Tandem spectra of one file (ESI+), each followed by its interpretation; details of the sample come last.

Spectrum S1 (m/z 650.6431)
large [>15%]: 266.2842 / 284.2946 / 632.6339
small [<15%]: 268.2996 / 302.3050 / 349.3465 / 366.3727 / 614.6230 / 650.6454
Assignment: Tentatively the lipid Cer 42:1;O2 (C42H83NO3, [M+H]+). Retention 1480 s.
Annotated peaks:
- 266.2842 C18H36N+
- 284.2946 C18H38NO+
- 302.3050 C18H40NO2+
- 614.6230 C42H80NO+
- 632.6339 C42H82NO2+
- 650.6454 precursor

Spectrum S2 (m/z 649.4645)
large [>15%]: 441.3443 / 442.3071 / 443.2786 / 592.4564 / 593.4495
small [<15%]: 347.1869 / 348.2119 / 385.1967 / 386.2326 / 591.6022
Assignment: Best ion formula, uncertain: C42H64O3P+. The selected precursor is its M+2 isotope peak. Retention 1480 s.

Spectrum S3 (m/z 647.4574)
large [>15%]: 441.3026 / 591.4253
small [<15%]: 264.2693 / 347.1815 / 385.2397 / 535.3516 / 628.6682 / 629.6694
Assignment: Composition C42H64O3P+; not identified further. A better scan would help confirm this. Retention 1485 s.

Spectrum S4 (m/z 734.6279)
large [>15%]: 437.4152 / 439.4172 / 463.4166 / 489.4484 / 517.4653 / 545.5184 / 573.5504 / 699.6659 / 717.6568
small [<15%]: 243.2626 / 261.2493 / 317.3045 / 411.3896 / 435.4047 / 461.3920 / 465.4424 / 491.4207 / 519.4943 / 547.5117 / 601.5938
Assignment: Best ion formula, uncertain: C45H84NO6+. A better scan would help confirm this. Retention 1485 s.

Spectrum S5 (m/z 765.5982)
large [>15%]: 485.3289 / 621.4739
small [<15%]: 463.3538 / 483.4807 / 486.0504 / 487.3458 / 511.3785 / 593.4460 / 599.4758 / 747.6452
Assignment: Composition C47H82NaO6+; not identified further. A better scan would help confirm this. Retention 1488 s.

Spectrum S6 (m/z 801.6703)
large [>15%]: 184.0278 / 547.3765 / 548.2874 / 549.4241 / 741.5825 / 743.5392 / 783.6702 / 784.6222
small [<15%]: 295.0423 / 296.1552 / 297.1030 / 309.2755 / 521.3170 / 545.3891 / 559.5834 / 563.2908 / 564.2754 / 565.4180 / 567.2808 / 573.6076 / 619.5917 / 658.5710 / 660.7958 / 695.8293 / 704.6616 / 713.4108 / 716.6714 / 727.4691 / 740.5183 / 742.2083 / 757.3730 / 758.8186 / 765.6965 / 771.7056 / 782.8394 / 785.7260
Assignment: Best ion formula, uncertain: C49H89N2O6+. This ion alone may not settle the call. Retention 1489 s.

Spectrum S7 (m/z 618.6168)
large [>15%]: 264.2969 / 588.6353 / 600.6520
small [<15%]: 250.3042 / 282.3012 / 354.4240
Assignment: Composition C41H80NO2+; not identified further. A better scan would help confirm this. Some main peaks are unassigned, so the spectrum may be mixed. Retention 1491 s.

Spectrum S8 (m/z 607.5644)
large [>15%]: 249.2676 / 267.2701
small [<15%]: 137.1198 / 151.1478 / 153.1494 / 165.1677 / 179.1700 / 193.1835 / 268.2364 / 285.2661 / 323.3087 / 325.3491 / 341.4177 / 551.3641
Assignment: Composition C39H75O4+; not identified further. A better scan would help confirm this. Retention 1496 s.

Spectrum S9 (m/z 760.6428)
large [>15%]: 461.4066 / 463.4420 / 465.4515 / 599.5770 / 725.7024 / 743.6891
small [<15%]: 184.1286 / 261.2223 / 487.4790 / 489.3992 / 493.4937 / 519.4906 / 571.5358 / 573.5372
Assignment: Best ion formula, uncertain: C47H86NO6+. Retention 1497 s.

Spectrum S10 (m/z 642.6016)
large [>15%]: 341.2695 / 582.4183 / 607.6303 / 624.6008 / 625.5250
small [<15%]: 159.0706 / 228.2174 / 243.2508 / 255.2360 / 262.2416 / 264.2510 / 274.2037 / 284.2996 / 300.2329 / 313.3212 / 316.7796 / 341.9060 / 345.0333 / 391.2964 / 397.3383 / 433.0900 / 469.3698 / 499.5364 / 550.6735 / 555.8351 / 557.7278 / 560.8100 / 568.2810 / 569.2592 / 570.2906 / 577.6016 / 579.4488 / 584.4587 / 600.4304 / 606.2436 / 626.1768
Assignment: Best ion formula, uncertain: C39H80NO5+. Retention 1499 s.

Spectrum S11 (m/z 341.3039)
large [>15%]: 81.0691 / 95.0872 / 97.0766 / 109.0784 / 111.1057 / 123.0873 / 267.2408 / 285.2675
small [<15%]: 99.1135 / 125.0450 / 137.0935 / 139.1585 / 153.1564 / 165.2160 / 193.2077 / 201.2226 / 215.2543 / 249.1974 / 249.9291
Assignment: Best ion formula, uncertain: C21H41O3+. A better scan would help confirm this. Some main peaks are unassigned, so the spectrum may be mixed. Retention 1499 s.

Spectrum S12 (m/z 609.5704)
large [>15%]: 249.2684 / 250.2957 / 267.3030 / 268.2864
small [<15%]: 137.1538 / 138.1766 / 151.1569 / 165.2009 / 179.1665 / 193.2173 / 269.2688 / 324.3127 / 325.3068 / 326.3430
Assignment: Best ion formula, uncertain: C39H75O4+. The selected precursor is its M+2 isotope peak. Retention 1499 s.

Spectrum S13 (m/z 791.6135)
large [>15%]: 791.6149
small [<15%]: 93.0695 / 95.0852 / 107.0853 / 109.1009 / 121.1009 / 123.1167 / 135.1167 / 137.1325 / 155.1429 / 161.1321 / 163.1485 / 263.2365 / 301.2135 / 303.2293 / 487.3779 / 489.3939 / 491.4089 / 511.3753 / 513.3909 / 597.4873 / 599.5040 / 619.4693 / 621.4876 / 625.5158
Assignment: Best ion formula, uncertain: C49H84NaO6+. Retention 1501 s.
Annotated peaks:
- 93.0695 C7H9+
- 95.0852 C7H11+
- 107.0853 C8H11+
- 109.1009 C8H13+
- 121.1009 C9H13+
- 123.1167 C9H15+
- 135.1167 C10H15+
- 137.1325 C10H17+
- 155.1429 C10H19O+
- 161.1321 C12H17+
- 163.1485 C12H19+
- 263.2365 C18H31O+
- 301.2135 C18H30NaO2+
- 303.2293 C18H32NaO2+
- 487.3779 C31H51O4+
- 489.3939 C31H53O4+
- 491.4089 C31H55O4+
- 599.5040 C39H67O4+
- 619.4693 C39H64NaO4+
- 621.4876 C41H65O4+
- 791.6149 precursor

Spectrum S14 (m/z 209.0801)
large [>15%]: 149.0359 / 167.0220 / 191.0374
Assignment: Best ion formula, uncertain: C11H13O4+. A better scan would help confirm this. Some main peaks are unassigned, so the spectrum may be mixed. Retention 1502 s.

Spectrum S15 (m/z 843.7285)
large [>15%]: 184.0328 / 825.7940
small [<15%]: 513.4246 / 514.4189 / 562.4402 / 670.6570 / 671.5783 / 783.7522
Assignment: Best ion formula, uncertain: C49H100N2O6P+. A better scan would help confirm this. Retention 1502 s.

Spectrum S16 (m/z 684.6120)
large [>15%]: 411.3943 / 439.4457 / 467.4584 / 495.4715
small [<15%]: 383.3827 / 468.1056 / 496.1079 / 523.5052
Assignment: Composition C41H82NO6+; not identified further. A better scan would help confirm this. Retention 1510 s.

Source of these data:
Source: Homo sapiens
MS platform: LTQ Velos ETD
This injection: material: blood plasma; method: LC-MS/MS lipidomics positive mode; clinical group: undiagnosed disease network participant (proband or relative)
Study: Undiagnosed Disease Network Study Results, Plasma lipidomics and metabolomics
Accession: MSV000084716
